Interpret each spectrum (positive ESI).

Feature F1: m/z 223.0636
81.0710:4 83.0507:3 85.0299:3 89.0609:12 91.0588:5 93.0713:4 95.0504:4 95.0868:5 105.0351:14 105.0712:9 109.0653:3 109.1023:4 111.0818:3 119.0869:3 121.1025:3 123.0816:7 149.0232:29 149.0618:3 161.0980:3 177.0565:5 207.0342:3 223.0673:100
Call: Small ions: 109.0653 C7H9O+. tR 0.2 min.

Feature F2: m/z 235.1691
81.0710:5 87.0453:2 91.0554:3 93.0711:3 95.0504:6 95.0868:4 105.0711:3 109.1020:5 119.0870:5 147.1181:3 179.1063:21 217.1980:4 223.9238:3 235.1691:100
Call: Ion C15H23O2+, likely [M+H]+ of C15H22O2; structure open. Likely class: Prenol lipids. This scan alone may not settle the call. tR 0.3 min.
Annotated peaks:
235.1691 C15H23O2+ precursor
179.1063 C11H15O2+
147.1181 C11H15+
109.1020 C8H13+
105.0711 C8H9+
91.0554 C7H7+
81.0710 C6H9+
Ranked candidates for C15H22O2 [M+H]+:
Polygodial, CC1(C)CCCC2(C)C(C=O)C(C=O)=CCC12 (0.32)
Petasol, C=C(C)C1CC2(C)C(=CC1=O)CCC(O)C2C (0.19)
Oxyphyllol B, C=C(C)C1CC(O)C2=CC(=O)CC(C)C2(C)C1 (0.05)
not listed (0.44)

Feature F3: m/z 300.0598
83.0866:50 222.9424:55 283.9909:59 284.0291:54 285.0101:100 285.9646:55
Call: Likely siloxane background ion. This scan alone may not settle the call. tR 0.3 min.

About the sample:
Listed for the study as a whole: Homo sapiens, environmental samples
Acquired on: Orbitrap (Q-Exactive)
Study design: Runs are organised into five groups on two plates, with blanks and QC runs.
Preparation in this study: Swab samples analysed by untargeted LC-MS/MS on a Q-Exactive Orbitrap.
Sample: material: swab
MassIVE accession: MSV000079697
